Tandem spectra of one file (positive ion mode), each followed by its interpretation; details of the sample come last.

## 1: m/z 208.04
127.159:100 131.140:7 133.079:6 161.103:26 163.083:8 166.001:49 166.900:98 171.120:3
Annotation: Reads as inorganic or metal-containing ion. A better scan would help confirm this. Confidence 0.78. It comes off at 22.8 min.

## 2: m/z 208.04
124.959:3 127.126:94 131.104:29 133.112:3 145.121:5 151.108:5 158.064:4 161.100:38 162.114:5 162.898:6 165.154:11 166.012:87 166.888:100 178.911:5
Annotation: Reads as inorganic or metal-containing ion. A better scan would help confirm this. Confidence 0.76. It comes off at 22.7 min.

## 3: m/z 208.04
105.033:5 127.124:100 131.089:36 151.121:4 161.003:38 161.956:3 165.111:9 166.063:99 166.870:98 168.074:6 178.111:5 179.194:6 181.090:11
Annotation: Reads as inorganic or metal-containing ion. A better scan would help confirm this. Confidence 0.76. It comes off at 22.6 min.

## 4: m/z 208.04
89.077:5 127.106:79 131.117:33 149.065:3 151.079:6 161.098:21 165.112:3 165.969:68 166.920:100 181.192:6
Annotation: Reads as inorganic or metal-containing ion. A better scan would help confirm this. Confidence 0.78. It comes off at 22.7 min.

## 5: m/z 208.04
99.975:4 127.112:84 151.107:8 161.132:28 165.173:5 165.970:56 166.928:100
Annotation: Reads as inorganic or metal-containing ion. A better scan would help confirm this. Confidence 0.78. It comes off at 22.5 min.

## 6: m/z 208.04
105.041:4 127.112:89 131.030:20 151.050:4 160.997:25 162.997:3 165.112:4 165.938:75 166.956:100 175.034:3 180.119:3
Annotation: Reads as inorganic or metal-containing ion. A better scan would help confirm this. Confidence 0.76. It comes off at 22.6 min.

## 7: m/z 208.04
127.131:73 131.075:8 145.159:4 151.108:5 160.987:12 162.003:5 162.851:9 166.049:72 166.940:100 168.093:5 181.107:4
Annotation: Reads as inorganic or metal-containing ion. A better scan would help confirm this. Confidence 0.78. It comes off at 22.7 min.

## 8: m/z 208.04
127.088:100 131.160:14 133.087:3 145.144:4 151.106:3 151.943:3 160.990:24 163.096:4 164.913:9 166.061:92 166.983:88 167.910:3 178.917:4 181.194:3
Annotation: Reads as inorganic or metal-containing ion. A better scan would help confirm this. Confidence 0.78. It comes off at 22.7 min.

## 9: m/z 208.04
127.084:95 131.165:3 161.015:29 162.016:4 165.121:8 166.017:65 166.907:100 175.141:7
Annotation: Reads as inorganic or metal-containing ion. A better scan would help confirm this. Confidence 0.70. It comes off at 22.5 min.

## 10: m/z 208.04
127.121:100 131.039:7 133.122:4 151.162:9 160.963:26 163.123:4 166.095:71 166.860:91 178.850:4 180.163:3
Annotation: Reads as inorganic or metal-containing ion. A better scan would help confirm this. Confidence 0.60. It comes off at 22.6 min.

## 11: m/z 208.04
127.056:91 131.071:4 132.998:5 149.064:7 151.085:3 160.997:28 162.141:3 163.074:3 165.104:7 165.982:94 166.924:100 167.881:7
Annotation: Reads as inorganic or metal-containing ion. A better scan would help confirm this. Confidence 0.57. It comes off at 22.6 min.

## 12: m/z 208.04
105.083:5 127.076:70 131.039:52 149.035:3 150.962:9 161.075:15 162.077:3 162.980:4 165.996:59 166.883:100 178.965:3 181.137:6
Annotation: Reads as inorganic or metal-containing ion. A better scan would help confirm this. Confidence 0.76. It comes off at 22.6 min.

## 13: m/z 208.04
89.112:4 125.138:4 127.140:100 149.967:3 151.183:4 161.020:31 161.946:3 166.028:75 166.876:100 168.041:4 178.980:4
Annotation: Reads as inorganic or metal-containing ion. A better scan would help confirm this. Confidence 0.76. It comes off at 22.5 min.

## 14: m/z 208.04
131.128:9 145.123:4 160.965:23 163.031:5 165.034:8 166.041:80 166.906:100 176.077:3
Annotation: Reads as inorganic or metal-containing ion. A better scan would help confirm this. Confidence 0.73. It comes off at 22.8 min.

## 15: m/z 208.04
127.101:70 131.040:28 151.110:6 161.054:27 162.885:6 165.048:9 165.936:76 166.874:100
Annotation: Reads as inorganic or metal-containing ion. A better scan would help confirm this. Confidence 0.76. It comes off at 22.7 min.

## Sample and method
Organism: Thalassiosira pseudonana
Instrument: Thermo Scientific LTQ FT Ultra
Extract: 90:10 water:acetonitrile
Method: reverse phase LC, LTQ FT Ultra, ESI positive
Title: MetaboLights MTBLS144 - GNPS Dissolved organic matter produced by Thalassiosira pseudonana
MassIVE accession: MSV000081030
